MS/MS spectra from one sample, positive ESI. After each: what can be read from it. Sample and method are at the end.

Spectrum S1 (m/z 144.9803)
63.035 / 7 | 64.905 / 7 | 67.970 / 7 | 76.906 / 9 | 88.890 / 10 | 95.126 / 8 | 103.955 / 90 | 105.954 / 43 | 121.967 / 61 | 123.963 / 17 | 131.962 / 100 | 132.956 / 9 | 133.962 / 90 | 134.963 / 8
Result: Reads as inorganic or metal-containing ion. Confidence 0.80. Eluted at 8.1 min.

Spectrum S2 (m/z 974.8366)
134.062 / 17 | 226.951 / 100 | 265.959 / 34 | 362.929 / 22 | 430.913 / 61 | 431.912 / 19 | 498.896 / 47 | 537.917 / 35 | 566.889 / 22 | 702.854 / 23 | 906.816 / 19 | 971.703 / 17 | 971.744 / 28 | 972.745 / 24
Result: Tentative composition C60H112NO8+. Much of the strong signal is not assigned to this ion. Eluted at 8.6 min.

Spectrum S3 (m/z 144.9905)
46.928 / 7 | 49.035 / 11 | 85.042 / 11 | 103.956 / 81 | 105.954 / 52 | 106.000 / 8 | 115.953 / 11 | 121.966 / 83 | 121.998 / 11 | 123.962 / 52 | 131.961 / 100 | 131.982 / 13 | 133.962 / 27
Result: Reads as inorganic or metal-containing ion. Confidence 0.80. Eluted at 8.7 min.

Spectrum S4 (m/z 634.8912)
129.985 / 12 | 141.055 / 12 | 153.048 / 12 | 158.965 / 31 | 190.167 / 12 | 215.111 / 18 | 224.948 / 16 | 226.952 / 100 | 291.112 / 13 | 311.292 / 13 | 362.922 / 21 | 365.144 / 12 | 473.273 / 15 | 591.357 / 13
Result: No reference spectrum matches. No confident formula. Eluted at 8.9 min.

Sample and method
Organism listed for the study: Homo sapiens
Instrument: maXis
Preparation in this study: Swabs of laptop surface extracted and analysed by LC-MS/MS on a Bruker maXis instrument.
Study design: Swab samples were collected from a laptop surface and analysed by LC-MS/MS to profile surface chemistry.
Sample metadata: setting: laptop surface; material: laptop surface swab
Data set: laptop v3
Repository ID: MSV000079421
